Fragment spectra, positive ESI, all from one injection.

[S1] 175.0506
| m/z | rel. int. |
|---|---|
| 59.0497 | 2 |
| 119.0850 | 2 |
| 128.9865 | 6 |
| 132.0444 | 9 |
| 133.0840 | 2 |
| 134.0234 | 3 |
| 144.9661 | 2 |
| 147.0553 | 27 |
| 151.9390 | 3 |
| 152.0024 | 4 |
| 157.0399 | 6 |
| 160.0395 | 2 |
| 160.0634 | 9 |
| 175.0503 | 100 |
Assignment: [M+H]+ of C9H6N2O2, probably Toluene diisocyanate, Cc1ccc(N=C=O)cc1N=C=O. Confidence 0.72. Retention time: 174 s.
Fragment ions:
- 132.0444 = C8H6NO+ loss of HNCO
- 134.0234 = C7H4NO2+ loss of C2H3N
- 147.0553 = C8H7N2O+ loss of CO
- 157.0399 = C9H5N2O+ loss of H2O
- 175.0503 = precursor
Possible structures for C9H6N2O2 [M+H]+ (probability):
- Toluene diisocyanate, Cc1ccc(N=C=O)cc1N=C=O: 0.72
- toluene 2,6-diisocyanate, Cc1c(N=C=O)cccc1N=C=O: 0.11
- none of these: 0.17

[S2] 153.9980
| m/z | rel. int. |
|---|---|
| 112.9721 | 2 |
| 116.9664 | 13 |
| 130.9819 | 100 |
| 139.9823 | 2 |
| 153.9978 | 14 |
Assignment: Reads as inorganic or metal-containing ion. Confidence 0.80. Retention time: 176 s.

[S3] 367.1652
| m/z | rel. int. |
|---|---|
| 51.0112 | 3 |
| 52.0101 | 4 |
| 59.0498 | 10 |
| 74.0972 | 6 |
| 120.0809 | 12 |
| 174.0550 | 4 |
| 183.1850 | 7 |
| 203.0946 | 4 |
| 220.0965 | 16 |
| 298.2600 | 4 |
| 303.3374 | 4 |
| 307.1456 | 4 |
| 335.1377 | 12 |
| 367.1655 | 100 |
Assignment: Likely formula C21H22N2O4 ([M+H]+, ion C21H23N2O4+). Confidence 0.80. Retention time: 176 s.
Fragment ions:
- 51.0112 = C3HN+•
- 59.0498 = C3H7O+
- 74.0972 = C4H12N+
- 120.0809 = C8H10N+
- 174.0550 = C10H8NO2+ loss of C11H15NO2
- 203.0946 = C12H13NO2+•
- 220.0965 = C12H14NO3+ loss of C9H9NO
- 307.1456 = C19H19N2O2+ loss of C2H4O2
- 367.1655 = precursor
Possible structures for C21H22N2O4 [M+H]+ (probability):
- COC(=O)C1=C2Nc3ccccc3C23CCN2C(=O)CCC(C(C)=O)(C1)C23: 0.13
- Apodine, COC(=O)C1=C2Nc3ccccc3C23CCN2CCC4OC(=O)CC4(C1)C23: 0.09
- CCC12CC(C(=O)OC)=C3Nc4ccccc4C34CCN(C(=O)C=C1O)C24: 0.04
- none of these: 0.74

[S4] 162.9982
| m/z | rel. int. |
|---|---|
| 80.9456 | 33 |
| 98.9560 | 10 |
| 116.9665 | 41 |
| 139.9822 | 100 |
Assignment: Reads as inorganic or metal-containing ion. Confidence 0.80. Retention time: 185 s.

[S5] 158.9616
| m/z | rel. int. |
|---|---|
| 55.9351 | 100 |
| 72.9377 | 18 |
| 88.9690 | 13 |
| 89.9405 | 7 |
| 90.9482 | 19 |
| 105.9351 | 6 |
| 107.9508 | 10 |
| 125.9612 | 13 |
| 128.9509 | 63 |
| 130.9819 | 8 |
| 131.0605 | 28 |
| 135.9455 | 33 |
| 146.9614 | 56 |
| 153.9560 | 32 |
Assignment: Reads as inorganic or metal-containing ion. Confidence 0.80. Retention time: 183 s.

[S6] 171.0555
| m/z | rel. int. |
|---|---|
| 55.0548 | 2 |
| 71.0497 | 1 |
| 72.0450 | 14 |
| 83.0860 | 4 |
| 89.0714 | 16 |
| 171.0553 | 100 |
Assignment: Small ions: 89.0714 C3H9N2O+, 83.0860 C6H11+, 55.0548 C4H7+. No confident formula. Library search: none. Retention time: 177 s.

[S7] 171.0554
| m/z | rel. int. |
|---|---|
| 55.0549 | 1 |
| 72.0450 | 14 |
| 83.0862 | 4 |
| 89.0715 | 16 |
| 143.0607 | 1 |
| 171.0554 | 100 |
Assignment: Small ions: 89.0715 C3H9N2O+, 55.0549 C4H7+. No confident formula. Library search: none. Retention time: 182 s.

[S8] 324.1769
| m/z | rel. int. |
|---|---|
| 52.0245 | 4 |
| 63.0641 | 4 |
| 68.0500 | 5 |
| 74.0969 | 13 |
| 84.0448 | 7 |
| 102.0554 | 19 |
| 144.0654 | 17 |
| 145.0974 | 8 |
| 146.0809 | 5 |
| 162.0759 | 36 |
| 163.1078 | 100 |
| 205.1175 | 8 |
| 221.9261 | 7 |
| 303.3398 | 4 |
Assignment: Likely formula C12H25N3O7 ([M+H]+, ion C12H26N3O7+). Confidence 0.97. Retention time: 187 s.
Fragment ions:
- 68.0500 = C4H6N+
- 74.0969 = C4H12N+
- 84.0448 = C4H6NO+
- 102.0554 = C4H8NO2+
- 144.0654 = C6H10NO3+ loss of C6H16N2O4
- 145.0974 = C6H13N2O2+ loss of C6H13NO5
- 146.0809 = C6H12NO3+ loss of C6H14N2O4
- 162.0759 = C6H12NO4+ loss of C6H14N2O3
- 163.1078 = C6H15N2O3+ loss of C6H11NO4
Possible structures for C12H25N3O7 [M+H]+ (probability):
- 4-O-(6-Amino-6-deoxy-glucopyranosyl)-2-deoxy-streptamine, NCC1OC(OC2C(N)CC(N)C(O)C2O)C(O)C(O)C1O: 0.27
- Paromamine, NC1CC(N)C(OC2OC(CO)C(O)C(O)C2N)C(O)C1O: 0.21
- Tobramycin, fragment AB or degraded, NC1CC(N)C(OC2OC(CO)C(O)C(N)C2O)C(O)C1O: 0.10
- none of these: 0.42

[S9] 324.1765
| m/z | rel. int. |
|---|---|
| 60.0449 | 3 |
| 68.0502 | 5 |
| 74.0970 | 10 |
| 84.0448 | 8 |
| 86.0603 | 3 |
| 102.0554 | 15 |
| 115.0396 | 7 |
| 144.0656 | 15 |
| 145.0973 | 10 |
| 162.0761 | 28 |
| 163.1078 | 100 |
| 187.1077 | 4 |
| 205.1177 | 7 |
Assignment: Likely formula C12H25N3O7 ([M+H]+, ion C12H26N3O7+). Likely class: Organooxygen compounds. Confidence 0.99. Retention time: 176 s.
Fragment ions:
- 68.0502 = C4H6N+
- 74.0970 = C4H12N+
- 84.0448 = C4H6NO+
- 102.0554 = C4H8NO2+
- 115.0396 = C5H7O3+
- 144.0656 = C6H10NO3+ loss of C6H16N2O4
- 145.0973 = C6H13N2O2+ loss of C6H13NO5
- 162.0761 = C6H12NO4+ loss of C6H14N2O3
- 163.1078 = C6H15N2O3+ loss of C6H11NO4
- 187.1077 = C8H15N2O3+ loss of C4H11NO4
- 205.1177 = C8H17N2O4+ loss of C4H9NO3
Possible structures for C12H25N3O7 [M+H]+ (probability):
- 4-O-(6-Amino-6-deoxy-glucopyranosyl)-2-deoxy-streptamine, NCC1OC(OC2C(N)CC(N)C(O)C2O)C(O)C(O)C1O: 0.27
- Paromamine, NC1CC(N)C(OC2OC(CO)C(O)C(O)C2N)C(O)C1O: 0.21
- Tobramycin, fragment AB or degraded, NC1CC(N)C(OC2OC(CO)C(O)C(N)C2O)C(O)C1O: 0.10
- none of these: 0.42

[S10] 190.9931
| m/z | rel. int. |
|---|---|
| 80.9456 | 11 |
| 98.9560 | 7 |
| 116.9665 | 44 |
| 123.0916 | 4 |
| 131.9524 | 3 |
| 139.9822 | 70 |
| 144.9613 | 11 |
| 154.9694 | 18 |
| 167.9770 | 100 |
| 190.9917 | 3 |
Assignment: Reads as inorganic or metal-containing ion. Confidence 0.80. Retention time: 178 s.

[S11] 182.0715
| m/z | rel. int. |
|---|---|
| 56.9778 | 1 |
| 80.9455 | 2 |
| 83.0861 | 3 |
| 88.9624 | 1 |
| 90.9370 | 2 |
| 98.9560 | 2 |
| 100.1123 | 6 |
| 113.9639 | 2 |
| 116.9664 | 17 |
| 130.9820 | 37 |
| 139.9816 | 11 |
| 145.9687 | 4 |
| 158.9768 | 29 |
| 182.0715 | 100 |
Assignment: Reads as inorganic or metal-containing ion. Confidence 0.80. Retention time: 188 s.

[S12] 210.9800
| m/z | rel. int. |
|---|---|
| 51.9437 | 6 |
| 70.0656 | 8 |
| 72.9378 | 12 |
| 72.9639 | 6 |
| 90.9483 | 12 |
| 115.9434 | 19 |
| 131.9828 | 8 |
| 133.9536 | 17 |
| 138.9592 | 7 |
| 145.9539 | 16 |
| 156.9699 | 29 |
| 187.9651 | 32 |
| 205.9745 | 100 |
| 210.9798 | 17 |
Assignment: Reads as inorganic or metal-containing ion. Confidence 0.80. Retention time: 188 s.

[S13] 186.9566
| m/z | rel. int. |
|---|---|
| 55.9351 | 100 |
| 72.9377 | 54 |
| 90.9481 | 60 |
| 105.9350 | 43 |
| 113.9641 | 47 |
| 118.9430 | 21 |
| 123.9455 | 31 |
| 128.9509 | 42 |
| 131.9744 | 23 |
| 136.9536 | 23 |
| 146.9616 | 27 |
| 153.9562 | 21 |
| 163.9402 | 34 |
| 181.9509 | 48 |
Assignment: Reads as inorganic or metal-containing ion. Confidence 0.80. Retention time: 174 s.

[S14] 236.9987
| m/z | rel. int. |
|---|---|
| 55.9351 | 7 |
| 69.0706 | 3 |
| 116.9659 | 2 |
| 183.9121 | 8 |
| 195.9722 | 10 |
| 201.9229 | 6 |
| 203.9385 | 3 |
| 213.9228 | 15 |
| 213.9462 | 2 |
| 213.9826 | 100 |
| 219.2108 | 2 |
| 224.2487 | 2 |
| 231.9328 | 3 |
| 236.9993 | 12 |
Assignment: Reads as inorganic or metal-containing ion. Confidence 0.80. Retention time: 174 s.

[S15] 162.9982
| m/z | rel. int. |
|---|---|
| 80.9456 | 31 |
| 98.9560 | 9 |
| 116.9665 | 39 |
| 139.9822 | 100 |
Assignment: Reads as inorganic or metal-containing ion. Confidence 0.80. Retention time: 180 s.

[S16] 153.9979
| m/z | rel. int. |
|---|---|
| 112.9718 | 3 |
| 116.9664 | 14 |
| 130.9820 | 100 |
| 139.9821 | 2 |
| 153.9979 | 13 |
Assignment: Reads as inorganic or metal-containing ion. Confidence 0.80. Retention time: 181 s.

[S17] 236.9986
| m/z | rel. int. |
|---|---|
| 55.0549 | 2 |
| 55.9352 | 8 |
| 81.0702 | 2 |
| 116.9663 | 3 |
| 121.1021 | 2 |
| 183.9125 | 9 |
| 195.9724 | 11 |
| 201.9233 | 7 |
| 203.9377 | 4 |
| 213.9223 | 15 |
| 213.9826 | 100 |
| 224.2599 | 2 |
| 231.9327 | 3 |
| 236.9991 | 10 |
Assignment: Reads as inorganic or metal-containing ion. Confidence 0.80. Retention time: 180 s.

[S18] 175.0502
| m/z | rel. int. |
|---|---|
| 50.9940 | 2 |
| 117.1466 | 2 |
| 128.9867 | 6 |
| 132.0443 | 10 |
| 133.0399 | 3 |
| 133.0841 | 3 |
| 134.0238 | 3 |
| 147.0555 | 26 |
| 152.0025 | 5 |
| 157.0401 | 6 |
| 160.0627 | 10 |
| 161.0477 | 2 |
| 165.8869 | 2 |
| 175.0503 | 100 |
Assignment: [M+H]+ of C9H6N2O2, probably Toluene diisocyanate, Cc1ccc(N=C=O)cc1N=C=O. Confidence 0.72. Retention time: 181 s.
Fragment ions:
- 132.0443 = C8H6NO+ loss of HNCO
- 133.0399 = C7H5N2O+ loss of C2H2O
- 134.0238 = C7H4NO2+ loss of C2H3N
- 147.0555 = C8H7N2O+ loss of CO
- 157.0401 = C9H5N2O+ loss of H2O
- 175.0503 = precursor
Possible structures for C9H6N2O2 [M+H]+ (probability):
- Toluene diisocyanate, Cc1ccc(N=C=O)cc1N=C=O: 0.72
- toluene 2,6-diisocyanate, Cc1c(N=C=O)cccc1N=C=O: 0.11
- none of these: 0.17

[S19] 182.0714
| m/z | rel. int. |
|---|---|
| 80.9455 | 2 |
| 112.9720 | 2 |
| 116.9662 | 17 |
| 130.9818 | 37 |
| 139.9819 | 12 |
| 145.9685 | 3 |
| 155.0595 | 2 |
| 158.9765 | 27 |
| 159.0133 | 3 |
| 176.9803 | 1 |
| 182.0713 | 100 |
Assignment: Reads as inorganic or metal-containing ion. Confidence 0.80. Retention time: 178 s.

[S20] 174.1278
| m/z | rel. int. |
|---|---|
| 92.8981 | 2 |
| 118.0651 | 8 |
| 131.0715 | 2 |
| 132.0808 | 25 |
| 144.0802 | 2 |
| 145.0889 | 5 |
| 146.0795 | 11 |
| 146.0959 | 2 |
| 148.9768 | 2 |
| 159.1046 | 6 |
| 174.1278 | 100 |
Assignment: [M+H]+ of C12H15N, probably 2,2,4-Trimethyl-1,2-dihydroquinoline, CC1=CC(C)(C)Nc2ccccc21. Likely class: Quinolines and derivatives. Confidence 0.88. Retention time: 186 s.
Fragment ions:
- 118.0651 = C8H8N+ loss of C4H8
- 132.0808 = C9H10N+ loss of C3H6
- 144.0802 = C10H10N+ loss of C2H6
- 145.0889 = C10H11N+•
- 146.0959 = C10H12N+ loss of C2H4
- 159.1046 = C11H13N+•
- 174.1278 = precursor
Possible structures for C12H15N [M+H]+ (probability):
- 2,2,4-Trimethyl-1,2-dihydroquinoline, CC1=CC(C)(C)Nc2ccccc21: 0.88
- none of these: 0.12

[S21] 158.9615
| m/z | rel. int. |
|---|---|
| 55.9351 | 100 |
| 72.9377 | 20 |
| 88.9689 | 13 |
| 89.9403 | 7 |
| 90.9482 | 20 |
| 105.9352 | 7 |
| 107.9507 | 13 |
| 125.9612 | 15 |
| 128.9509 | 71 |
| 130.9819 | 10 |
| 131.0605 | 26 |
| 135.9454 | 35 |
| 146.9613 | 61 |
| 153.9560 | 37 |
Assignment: Reads as inorganic or metal-containing ion. Confidence 0.80. Retention time: 188 s.

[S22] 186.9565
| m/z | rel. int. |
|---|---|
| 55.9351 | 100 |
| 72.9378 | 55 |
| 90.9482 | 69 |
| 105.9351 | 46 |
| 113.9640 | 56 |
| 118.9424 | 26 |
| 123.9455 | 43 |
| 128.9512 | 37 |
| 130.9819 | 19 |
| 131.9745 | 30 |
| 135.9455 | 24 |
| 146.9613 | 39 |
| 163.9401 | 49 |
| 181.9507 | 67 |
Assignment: Reads as inorganic or metal-containing ion. Confidence 0.80. Retention time: 186 s.

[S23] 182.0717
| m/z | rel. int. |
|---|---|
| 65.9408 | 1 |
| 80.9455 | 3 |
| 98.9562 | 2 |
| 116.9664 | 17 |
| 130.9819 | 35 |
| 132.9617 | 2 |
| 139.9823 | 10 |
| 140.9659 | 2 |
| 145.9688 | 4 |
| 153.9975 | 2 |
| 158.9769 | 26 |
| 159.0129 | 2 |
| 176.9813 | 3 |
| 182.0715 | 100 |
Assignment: Reads as inorganic or metal-containing ion. Confidence 0.80. Retention time: 183 s.

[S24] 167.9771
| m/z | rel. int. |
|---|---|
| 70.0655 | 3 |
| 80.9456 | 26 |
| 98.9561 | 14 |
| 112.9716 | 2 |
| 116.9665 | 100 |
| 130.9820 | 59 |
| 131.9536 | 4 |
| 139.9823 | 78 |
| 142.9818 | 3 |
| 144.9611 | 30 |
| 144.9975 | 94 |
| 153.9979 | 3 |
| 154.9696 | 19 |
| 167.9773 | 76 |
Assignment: Reads as inorganic or metal-containing ion. Confidence 0.80. Retention time: 185 s.

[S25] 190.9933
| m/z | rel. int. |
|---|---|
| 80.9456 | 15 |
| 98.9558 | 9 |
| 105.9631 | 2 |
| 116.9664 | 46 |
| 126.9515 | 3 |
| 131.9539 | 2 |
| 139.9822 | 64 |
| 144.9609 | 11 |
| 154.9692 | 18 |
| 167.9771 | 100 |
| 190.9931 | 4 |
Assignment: Reads as inorganic or metal-containing ion. Confidence 0.80. Retention time: 188 s.

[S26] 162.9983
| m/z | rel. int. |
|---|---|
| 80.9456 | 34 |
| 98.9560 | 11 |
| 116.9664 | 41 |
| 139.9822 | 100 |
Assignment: Reads as inorganic or metal-containing ion. Confidence 0.80. Retention time: 174 s.

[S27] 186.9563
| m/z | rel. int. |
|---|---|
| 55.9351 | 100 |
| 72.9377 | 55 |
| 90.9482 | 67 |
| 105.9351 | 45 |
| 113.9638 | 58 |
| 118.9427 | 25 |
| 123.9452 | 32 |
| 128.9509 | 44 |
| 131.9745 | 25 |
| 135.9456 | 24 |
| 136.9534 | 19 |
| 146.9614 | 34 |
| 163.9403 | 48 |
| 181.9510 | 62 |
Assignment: Reads as inorganic or metal-containing ion. Confidence 0.80. Retention time: 180 s.

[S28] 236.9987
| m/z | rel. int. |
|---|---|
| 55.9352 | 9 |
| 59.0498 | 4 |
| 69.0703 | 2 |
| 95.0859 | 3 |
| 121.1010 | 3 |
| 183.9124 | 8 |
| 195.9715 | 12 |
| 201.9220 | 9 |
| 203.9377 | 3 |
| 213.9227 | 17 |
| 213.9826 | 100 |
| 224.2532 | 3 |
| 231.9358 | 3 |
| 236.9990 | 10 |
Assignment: Reads as inorganic or metal-containing ion. Confidence 0.80. Retention time: 185 s.

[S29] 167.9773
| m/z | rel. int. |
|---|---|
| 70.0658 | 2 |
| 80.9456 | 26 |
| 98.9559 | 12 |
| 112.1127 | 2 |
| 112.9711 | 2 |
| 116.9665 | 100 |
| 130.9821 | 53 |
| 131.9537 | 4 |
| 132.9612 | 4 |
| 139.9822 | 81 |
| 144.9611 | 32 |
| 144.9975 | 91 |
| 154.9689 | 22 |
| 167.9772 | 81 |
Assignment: Reads as inorganic or metal-containing ion. Confidence 0.80. Retention time: 180 s.

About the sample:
Instrument: Q Exactive HF
Preparation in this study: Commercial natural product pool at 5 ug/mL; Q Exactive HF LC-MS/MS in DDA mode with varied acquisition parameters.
Dose: 5 ug/mL
Method: DDA, MS2 resolution 15K
Material: commercial natural products pool
Data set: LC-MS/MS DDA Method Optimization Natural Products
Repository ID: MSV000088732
